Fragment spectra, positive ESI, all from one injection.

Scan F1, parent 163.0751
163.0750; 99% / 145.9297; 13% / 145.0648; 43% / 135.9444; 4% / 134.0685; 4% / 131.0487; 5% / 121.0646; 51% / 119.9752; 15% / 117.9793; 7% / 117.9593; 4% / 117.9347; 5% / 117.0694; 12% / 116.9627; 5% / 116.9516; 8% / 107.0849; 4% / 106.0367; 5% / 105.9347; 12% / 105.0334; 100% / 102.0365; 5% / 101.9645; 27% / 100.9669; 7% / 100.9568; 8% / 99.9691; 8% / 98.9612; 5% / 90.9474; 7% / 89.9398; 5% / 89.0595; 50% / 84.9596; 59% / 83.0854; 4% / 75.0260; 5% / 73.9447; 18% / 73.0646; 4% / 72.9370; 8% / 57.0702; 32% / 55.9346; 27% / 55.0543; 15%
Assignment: C10H11O2+; most likely C10H10O2 as [M+H]+. No structure assigned. Elutes at 7.1 min.

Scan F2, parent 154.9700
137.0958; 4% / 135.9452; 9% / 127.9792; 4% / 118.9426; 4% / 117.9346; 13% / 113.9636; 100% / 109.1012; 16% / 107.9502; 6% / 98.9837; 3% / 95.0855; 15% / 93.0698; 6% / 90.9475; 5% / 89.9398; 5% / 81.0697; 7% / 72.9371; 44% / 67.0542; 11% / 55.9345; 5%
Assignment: Reads as inorganic or metal-containing ion. Estimated probability 0.80. Elutes at 7.1 min.

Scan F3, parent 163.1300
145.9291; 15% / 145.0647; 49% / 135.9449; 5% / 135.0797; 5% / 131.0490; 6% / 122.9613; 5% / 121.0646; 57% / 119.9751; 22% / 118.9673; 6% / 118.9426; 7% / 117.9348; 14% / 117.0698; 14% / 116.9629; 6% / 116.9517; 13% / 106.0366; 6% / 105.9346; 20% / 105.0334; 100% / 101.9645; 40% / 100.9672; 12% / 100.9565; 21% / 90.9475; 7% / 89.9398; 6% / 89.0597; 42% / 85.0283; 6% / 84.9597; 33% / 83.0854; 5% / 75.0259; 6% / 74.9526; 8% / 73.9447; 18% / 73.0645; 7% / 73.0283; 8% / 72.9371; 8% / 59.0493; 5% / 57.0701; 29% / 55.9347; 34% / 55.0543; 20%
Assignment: By mass alone: 89.0597 C4H9O2+. Elutes at 7.1 min.

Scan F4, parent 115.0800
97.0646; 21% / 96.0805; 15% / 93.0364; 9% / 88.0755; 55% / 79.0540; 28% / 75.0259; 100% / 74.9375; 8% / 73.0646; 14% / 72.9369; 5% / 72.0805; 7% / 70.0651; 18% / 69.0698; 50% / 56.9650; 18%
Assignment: Unknown. Elutes at 7.1 min.

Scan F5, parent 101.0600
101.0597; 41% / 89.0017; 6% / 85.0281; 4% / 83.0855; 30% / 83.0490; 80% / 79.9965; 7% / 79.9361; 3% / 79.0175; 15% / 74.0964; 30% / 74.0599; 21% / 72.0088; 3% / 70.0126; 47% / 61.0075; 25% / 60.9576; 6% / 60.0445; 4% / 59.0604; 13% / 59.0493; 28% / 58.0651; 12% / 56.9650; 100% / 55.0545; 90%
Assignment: Composition C5H9O2+; not identified further. Possibly formed in the source. Elutes at 7.2 min.

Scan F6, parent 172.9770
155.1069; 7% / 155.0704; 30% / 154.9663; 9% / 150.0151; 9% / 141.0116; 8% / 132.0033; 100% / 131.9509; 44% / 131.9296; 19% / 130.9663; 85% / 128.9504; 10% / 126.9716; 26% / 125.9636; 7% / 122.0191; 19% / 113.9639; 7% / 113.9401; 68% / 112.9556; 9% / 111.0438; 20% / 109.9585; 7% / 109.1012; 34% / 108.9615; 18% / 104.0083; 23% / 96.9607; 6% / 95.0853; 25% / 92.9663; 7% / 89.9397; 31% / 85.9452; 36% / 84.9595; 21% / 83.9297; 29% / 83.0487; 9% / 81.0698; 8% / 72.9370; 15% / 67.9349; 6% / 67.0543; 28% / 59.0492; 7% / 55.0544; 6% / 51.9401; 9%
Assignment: Probably not a sample metabolite as such: iron adduct ion, FeC4H7NO3+. Estimated probability 0.96. Elutes at 7.2 min.

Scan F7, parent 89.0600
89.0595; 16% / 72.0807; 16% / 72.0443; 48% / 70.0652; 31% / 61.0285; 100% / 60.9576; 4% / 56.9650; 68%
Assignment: Losses from the precursor: C2H4 to 61.0285. By mass alone: 61.0285 C2H5O2+. Elutes at 7.2 min.

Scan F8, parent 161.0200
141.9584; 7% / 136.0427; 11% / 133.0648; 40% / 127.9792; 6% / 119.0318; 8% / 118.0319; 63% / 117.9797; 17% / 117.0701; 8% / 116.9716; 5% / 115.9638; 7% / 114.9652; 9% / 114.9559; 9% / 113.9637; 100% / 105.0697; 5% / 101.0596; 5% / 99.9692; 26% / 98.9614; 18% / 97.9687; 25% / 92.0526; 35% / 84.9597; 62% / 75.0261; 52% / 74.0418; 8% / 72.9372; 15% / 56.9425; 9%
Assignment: Best ion formula, uncertain: C7H6NaO3+. This ion alone may not settle the call. Some main peaks are unassigned, so the spectrum may be mixed. Elutes at 7.2 min.

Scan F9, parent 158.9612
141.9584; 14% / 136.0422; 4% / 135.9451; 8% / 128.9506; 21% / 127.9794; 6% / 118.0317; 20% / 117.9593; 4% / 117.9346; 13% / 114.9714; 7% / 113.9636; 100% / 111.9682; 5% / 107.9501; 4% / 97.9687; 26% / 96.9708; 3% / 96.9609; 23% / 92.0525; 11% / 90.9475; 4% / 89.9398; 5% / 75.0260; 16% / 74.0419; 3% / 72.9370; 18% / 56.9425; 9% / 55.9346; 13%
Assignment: Reads as inorganic or metal-containing ion. Estimated probability 0.80. Elutes at 7.2 min.

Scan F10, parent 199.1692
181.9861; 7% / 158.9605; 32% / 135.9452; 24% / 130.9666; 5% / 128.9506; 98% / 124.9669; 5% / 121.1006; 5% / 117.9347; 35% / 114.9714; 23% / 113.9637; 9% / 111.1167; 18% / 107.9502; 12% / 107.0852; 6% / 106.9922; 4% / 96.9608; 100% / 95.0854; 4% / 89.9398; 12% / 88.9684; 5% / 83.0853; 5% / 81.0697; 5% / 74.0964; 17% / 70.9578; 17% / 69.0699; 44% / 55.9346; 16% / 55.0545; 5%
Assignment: Best ion formula, uncertain: C12H23O2+. Some main peaks are unassigned, so the spectrum may be mixed. Elutes at 7.2 min.

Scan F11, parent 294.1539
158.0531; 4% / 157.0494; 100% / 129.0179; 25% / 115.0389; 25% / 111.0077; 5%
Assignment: Likely Triethyl citrate, CCOC(=O)CC(O)(CC(=O)OCC)C(=O)OCC (C12H20O7, [M+NH4]+). Estimated probability 0.87. Elutes at 7.2 min.
Peaks: m/z 111.0077 C5H3O3+; m/z 115.0389 C5H7O3+; m/z 129.0179 C5H5O4+; m/z 157.0494 C7H9O4+
Ranked candidates for C12H20O7 [M+NH4]+: Triethyl citrate, CCOC(=O)CC(O)(CC(=O)OCC)C(=O)OCC, p=87%; none of these, p=13%

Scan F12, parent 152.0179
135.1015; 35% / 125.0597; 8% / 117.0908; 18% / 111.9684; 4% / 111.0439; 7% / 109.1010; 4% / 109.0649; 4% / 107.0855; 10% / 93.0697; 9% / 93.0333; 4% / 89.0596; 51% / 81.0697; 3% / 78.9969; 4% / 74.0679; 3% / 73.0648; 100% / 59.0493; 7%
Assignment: Unassigned. Elutes at 7.2 min.

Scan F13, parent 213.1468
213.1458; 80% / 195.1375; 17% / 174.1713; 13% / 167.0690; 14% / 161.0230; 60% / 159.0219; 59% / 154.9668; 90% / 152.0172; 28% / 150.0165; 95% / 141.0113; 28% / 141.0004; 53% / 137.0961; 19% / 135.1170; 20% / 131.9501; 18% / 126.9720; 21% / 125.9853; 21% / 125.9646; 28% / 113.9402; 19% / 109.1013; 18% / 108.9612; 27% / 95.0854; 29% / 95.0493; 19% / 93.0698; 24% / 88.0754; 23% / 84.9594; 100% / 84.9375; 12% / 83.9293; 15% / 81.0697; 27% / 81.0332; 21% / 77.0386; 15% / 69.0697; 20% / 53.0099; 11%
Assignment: Composition C10H22NaO3+; not identified further. This ion alone may not settle the call. Some main peaks are unassigned, so the spectrum may be mixed. Elutes at 7.2 min.

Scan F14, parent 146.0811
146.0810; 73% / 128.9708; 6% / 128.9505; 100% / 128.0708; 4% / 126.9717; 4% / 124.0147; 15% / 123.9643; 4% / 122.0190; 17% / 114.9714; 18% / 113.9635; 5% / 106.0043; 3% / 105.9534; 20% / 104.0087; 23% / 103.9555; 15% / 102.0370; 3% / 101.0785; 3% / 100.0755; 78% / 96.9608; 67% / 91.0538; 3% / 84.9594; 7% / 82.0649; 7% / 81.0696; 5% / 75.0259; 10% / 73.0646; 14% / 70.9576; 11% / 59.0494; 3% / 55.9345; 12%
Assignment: C6H12NO3+; most likely C6H11NO3 as [M+H]+. No structure assigned. Some main peaks are unassigned, so the spectrum may be mixed. Elutes at 7.2 min.

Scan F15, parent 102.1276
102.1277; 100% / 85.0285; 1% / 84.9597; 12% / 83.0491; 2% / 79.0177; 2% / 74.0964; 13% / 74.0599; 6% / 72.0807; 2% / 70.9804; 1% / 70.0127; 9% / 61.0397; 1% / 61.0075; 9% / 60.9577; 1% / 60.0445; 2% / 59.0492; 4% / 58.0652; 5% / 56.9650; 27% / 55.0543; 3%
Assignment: Composition C6H16N+; not identified further. Elutes at 7.2 min.

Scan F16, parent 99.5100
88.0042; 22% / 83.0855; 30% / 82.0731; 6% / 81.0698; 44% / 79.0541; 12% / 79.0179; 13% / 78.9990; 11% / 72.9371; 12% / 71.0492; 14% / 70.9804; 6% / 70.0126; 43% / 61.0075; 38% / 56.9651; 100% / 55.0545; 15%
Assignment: Unknown. Elutes at 7.2 min.

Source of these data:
The study covers: Bacteria, Fungi
Mass spectrometer: Q Exactive Plus
Study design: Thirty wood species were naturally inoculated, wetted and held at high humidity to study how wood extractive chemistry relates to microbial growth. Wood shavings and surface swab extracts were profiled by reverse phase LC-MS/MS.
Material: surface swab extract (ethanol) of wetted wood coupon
Method: reverse phase LC-MS/MS, Q Exactive Plus
Extract: ethanol swab extract
Study: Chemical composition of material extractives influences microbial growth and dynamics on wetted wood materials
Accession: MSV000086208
